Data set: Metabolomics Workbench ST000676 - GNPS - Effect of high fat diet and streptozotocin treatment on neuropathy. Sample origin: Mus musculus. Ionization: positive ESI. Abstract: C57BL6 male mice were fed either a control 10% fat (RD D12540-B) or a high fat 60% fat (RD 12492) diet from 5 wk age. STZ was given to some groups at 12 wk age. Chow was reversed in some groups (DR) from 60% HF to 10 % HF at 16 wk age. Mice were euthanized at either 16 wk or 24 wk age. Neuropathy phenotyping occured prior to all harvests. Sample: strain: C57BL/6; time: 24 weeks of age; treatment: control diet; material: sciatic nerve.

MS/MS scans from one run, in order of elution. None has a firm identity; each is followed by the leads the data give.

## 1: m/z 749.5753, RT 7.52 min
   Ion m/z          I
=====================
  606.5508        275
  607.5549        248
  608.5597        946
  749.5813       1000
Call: Tentative formulas, best first: C40H82N2O8P+ (100% of fragment height). Precursor loses C2H8NO4P to 608.5597.

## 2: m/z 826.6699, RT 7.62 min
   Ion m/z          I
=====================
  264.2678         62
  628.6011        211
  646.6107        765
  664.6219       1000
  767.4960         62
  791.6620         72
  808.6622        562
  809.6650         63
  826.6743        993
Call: Tentatively the lipid HexCer 42:2;O3 (C48H91NO9, [M+H]+). (p = 0.54).
Annotated peaks: 826.6743 = C48H92NO9+ (precursor); 808.6622 = C48H90NO8+ (H2O lost); 664.6219 = C42H82NO4+; 646.6107 = C42H80NO3+; 628.6011 = C42H78NO2+; 264.2678 = C18H34N+

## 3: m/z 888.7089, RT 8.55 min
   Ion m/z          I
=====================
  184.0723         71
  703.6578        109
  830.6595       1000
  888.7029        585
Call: Tentative composition C50H99NO9P+. Another ion of the same compound would help confirm this. (p = 0.65).
Annotated peaks: 888.7029 = C50H99NO9P+ (precursor); 830.6595 = C47H93NO8P+ (C3H6O lost); 703.6578 = C46H87O4+; 184.0723 = C5H15NO4P+

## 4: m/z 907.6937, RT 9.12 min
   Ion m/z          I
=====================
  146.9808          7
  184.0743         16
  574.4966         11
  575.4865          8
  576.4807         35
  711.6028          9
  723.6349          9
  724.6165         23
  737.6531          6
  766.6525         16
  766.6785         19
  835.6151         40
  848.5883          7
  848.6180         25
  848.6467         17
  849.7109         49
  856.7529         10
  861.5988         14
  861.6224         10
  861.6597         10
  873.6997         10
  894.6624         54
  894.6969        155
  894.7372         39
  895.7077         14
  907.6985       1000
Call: Tentative composition C53H97NO8P+. What was isolated is the M+1 isotope of that ion. (p = 0.59)

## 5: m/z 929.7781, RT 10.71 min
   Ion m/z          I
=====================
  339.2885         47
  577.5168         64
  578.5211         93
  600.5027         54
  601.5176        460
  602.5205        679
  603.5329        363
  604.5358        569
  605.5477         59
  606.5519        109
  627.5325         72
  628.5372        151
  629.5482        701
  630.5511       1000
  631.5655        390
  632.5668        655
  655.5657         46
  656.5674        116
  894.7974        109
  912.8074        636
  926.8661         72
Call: Tentative composition C56H106NaO8+. Another ion of the same compound would help confirm this. (p = 0.81).
Annotated peaks: 655.5657 = C41H76NaO4+; 627.5325 = C39H72NaO4+

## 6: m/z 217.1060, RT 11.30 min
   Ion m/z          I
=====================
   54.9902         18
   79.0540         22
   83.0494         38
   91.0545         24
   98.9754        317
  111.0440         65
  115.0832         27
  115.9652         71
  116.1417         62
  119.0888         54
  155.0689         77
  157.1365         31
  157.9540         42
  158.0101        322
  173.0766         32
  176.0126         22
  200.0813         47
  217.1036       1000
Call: By mass alone: 91.0545 C7H7+, 83.0494 C5H7O+, 79.0540 C6H7+.

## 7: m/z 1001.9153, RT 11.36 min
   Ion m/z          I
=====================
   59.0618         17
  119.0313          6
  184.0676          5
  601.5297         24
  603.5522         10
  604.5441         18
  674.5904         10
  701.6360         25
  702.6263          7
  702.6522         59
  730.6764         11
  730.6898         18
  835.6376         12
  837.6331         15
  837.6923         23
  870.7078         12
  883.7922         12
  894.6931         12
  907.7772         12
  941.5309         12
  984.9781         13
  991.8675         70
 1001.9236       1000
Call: Tentative composition C63H121N2O6+. Another ion of the same compound would help confirm this.
